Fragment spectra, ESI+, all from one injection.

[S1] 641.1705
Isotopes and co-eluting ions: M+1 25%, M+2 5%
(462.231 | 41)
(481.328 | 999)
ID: Ion formula probably C28H33O17+. A better scan would help confirm this. Some main peaks are unassigned, so the spectrum may be mixed. Retention time: 2241 s. Collision energy 35.

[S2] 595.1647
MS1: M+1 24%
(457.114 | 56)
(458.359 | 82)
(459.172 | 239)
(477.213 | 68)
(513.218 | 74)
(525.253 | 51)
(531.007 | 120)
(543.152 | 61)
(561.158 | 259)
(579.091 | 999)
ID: Ion formula probably C27H31O15+. Some main peaks are unassigned, so the spectrum may be mixed. Retention time: 2242 s. Collision energy 35.

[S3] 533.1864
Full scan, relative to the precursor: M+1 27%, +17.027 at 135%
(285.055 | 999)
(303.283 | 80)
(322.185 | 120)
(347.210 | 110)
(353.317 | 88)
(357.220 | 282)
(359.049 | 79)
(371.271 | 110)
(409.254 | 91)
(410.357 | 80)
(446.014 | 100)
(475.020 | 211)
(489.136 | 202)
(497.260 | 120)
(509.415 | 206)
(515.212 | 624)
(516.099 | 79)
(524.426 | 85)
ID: Ion formula probably C23H33O14+. Some main peaks are unassigned, so the spectrum may be mixed. Retention time: 2248 s. Collision energy 35.

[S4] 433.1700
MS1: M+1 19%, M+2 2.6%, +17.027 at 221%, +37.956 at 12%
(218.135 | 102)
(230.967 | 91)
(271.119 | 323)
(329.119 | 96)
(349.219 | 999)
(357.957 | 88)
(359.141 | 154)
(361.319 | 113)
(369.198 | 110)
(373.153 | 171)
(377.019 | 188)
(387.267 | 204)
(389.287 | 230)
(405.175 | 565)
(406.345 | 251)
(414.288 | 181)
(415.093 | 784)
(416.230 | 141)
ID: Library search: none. No confident formula. Neutral losses: CO to 405.175, C6H10O5 to 271.119. Retention time: 2249 s. Collision energy 35.

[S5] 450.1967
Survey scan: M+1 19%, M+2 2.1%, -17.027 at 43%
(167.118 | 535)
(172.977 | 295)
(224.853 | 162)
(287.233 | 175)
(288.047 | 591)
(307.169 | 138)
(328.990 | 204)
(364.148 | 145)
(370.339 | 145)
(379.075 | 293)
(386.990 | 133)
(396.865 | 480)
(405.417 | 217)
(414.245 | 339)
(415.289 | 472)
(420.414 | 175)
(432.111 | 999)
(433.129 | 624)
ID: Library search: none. No confident formula. Retention time: 2244 s. Collision energy 35.

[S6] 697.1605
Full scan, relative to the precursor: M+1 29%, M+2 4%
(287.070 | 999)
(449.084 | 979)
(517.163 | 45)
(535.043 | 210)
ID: Composition C30H33O19+; not identified further. A better scan would help confirm this. Some main peaks are unassigned, so the spectrum may be mixed. Retention time: 2254 s. Collision energy 35.

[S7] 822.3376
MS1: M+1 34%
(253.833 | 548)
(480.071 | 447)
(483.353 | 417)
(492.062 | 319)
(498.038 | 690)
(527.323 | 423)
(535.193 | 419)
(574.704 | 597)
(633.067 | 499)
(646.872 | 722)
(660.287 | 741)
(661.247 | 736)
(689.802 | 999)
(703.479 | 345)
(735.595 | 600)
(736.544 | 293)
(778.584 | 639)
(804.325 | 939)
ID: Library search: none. No confident formula. Neutral losses: H2O to 804.325, C6H10O5 to 660.287. Retention time: 2273 s. Collision energy 35.

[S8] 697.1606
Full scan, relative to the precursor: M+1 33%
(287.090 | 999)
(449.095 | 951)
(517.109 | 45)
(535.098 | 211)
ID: Composition C30H33O19+; not identified further. A better scan would help confirm this. Retention time: 2256 s. Collision energy 35.

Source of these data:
Listed for the study as a whole: Petroselinum crispum, blank sample
MS platform: LTQ-FT (Thermo Fisher Scientific)
Sample: treatment: greenhouse grown, 34S labeled; organism: Petroselinum crispum; cultivar: Paramount; tissue: shoot
Study: LC-MS analysis of parsley
